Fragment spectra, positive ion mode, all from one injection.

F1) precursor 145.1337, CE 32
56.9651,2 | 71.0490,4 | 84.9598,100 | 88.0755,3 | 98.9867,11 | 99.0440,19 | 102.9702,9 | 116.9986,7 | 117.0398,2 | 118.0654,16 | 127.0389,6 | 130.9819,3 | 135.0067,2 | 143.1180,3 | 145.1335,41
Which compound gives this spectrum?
Ion formula probably C7H17N2O+. Some main peaks are unassigned, so the spectrum may be mixed. The spectrum may be mixed. Retention 446 s.

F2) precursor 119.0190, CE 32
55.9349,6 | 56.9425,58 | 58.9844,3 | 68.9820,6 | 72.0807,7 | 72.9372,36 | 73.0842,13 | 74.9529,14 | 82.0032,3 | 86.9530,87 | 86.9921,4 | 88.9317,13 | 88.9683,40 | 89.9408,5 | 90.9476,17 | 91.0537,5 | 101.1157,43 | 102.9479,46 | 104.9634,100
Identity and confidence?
Likely inorganic or metal-containing ion. The spectrum may be mixed. Retention 444 s.

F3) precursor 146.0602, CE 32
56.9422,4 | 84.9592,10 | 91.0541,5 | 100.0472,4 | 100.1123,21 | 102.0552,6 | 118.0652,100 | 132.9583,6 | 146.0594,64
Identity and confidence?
Ion formula C9H8NO+; adduct and structure open. A better scan would help confirm this. The spectrum may be mixed. Retention 447 s.
Fragment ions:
- 146.0594: C9H8NO+ precursor
- 118.0652: C8H8N+ loss of CO
- 91.0541: C7H7+ loss of C2HNO

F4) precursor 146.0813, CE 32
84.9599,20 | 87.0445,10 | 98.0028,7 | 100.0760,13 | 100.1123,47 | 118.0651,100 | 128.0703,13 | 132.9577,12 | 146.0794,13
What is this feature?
Ion formula probably C6H12NO3+. Some main peaks are unassigned, so the spectrum may be mixed. The spectrum may be mixed. Retention 444 s.

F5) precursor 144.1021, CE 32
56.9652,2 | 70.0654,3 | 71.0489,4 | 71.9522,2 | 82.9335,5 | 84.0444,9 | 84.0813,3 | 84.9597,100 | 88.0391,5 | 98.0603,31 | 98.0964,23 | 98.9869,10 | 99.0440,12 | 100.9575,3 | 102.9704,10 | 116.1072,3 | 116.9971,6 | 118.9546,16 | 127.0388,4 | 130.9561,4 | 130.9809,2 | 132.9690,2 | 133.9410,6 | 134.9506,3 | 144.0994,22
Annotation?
Ion formula C7H14NO2+; adduct and structure open. The spectrum may be mixed. Retention 444 s.

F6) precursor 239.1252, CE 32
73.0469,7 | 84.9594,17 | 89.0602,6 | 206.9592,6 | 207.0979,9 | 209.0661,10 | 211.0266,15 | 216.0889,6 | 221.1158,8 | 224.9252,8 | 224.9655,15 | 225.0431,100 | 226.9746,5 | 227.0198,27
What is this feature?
Likely siloxane background ion. A better scan would help confirm this. The spectrum may be mixed. Retention 447 s.

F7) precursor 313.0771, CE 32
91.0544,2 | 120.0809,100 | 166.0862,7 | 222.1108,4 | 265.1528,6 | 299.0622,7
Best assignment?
Likely siloxane background ion. A better scan would help confirm this. The spectrum may be mixed. Retention 448 s.

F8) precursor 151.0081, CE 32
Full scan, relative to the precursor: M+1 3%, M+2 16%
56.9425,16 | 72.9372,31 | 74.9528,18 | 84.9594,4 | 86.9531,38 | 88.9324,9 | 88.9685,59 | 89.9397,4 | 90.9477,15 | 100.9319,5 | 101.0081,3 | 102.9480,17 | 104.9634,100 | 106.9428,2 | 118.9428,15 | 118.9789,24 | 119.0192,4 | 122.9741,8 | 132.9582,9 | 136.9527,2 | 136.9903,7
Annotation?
Likely inorganic or metal-containing ion. Retention 447 s.

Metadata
Source: Homo sapiens
Acquired on: Thermo Q Exactive HF-X Orbitrap
Preparation in this study: Seminal plasma (50 µL) extracted with methanol containing tryptophan-d5, dried, reconstituted in water-methanol; reversed-phase UPLC HSS T3 C18, Q Exactive HF-X Orbitrap.
Run type: standard
Material: NIST SRM 1950 blood plasma
Sample: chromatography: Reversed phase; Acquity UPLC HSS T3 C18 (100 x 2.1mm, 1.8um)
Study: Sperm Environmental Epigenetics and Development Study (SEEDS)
